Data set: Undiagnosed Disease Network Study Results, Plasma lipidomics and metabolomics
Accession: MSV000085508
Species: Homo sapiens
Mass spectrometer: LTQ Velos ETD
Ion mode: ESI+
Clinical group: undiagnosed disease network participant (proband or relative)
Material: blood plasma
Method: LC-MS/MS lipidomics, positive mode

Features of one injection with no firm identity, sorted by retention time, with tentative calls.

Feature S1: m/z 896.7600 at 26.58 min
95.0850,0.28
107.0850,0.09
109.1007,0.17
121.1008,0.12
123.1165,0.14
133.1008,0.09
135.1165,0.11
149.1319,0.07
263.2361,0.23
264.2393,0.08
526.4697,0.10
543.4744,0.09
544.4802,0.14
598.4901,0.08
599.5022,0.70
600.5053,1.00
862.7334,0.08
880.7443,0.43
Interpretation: Best ion formula, uncertain: C57H102NO6+.
Fragment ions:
  95.0850 = C7H11+
  107.0850 = C8H11+
  109.1007 = C8H13+
  121.1008 = C9H13+
  123.1165 = C9H15+
  133.1008 = C10H13+
  135.1165 = C10H15+
  149.1319 = C11H17+
  263.2361 = C18H31O+
  543.4744 = C36H63O3+
  599.5022 = C39H67O4+

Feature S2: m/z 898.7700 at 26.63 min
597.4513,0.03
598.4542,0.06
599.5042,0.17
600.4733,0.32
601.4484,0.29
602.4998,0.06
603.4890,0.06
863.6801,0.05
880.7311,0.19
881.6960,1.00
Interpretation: Best ion formula, uncertain: C57H102NO6+. The selected precursor is its M+2 isotope peak.

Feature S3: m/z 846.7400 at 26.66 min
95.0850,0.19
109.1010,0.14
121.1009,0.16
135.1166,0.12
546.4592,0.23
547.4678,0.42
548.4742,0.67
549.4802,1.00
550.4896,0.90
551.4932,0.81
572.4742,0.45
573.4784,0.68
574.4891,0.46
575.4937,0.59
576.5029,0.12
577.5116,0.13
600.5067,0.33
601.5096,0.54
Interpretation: Best ion formula, uncertain: C53H98NO6+. The selected precursor is its M+2 isotope peak.

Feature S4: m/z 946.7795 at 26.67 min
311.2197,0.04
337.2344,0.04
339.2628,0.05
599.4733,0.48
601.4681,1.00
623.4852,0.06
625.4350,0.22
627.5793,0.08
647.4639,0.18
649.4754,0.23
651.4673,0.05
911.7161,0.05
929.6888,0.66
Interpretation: Best ion formula, uncertain: C61H104NO6+.

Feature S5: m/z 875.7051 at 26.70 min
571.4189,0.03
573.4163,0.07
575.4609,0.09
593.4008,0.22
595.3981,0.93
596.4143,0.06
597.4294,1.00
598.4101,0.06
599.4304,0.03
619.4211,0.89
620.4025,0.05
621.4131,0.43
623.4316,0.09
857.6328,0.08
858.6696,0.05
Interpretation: Composition C55H96NaO6+; not identified further. A better scan would help confirm this.

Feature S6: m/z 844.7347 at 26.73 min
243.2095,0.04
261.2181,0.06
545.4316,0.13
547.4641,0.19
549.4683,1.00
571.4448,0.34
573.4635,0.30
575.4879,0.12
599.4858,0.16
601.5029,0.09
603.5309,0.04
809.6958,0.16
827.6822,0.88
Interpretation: Composition C53H98NO6+; not identified further. A better scan would help confirm this. Much of the strong signal is not assigned to this ion.

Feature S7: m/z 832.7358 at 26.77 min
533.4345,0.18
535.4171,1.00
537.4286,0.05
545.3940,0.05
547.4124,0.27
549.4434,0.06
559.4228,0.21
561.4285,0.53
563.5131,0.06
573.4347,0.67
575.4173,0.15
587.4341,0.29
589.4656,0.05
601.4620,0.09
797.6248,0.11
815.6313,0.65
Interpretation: Best ion formula, uncertain: C52H98NO6+. Much of the strong signal is not assigned to this ion.

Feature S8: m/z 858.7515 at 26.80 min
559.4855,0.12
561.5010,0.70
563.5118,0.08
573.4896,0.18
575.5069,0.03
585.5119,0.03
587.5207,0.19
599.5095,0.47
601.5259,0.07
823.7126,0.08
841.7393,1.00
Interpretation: Composition C54H100NO6+; not identified further.

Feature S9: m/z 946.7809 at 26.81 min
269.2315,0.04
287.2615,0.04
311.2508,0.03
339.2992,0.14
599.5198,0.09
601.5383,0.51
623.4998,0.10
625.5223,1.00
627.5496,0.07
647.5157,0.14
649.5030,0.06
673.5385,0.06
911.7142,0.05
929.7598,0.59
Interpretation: Composition C61H104NO6+; not identified further. A better scan would help confirm this. Estimated probability 0.98.
Fragment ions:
  601.5383 = C36H73O6+
  623.4998 = C41H67O4+
  625.5223 = C44H67NO+•
  627.5496 = C45H71O+
  673.5385 = C42H73O6+
  929.7598 = C61H101O6+

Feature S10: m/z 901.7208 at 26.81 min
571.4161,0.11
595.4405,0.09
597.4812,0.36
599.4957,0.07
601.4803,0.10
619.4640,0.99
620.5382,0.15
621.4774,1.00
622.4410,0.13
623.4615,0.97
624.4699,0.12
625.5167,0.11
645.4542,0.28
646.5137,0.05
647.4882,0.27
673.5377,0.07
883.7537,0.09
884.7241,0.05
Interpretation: Best ion formula, uncertain: C57H98NaO6+. A better scan would help confirm this.

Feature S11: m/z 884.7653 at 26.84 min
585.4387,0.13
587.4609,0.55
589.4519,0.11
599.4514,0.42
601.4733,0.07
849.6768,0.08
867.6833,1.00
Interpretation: Best ion formula, uncertain: C56H102NO6+. A better scan would help confirm this. Much of the strong signal is not assigned to this ion.

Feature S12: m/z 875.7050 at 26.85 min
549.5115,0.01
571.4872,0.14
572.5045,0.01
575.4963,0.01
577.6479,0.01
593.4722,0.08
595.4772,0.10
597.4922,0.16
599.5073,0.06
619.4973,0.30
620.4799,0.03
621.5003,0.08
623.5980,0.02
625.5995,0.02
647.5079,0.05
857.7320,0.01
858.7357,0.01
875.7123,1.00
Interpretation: Composition C55H96NaO6+; not identified further. A better scan would help confirm this.

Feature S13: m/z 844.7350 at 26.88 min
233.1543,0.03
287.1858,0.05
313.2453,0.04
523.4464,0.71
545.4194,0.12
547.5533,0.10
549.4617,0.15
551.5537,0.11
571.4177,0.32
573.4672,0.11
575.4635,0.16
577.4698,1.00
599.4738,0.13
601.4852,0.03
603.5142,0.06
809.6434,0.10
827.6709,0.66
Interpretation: Best ion formula, uncertain: C53H98NO6+. Much of the strong signal is not assigned to this ion.

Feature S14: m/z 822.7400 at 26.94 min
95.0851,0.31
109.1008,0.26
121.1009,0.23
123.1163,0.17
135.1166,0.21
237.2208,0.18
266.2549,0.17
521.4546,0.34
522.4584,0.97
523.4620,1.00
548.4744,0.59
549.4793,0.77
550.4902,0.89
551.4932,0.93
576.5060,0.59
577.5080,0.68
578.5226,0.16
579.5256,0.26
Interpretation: Best ion formula, uncertain: C51H98NO6+. The selected precursor is its M+2 isotope peak.

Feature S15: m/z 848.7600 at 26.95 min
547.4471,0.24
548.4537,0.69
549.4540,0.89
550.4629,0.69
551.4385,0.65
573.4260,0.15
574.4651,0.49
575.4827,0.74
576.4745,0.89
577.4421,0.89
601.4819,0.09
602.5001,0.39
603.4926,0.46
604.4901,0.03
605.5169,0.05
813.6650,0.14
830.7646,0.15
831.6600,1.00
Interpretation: Best ion formula, uncertain: C53H100NO6+. The selected precursor is its M+2 isotope peak.
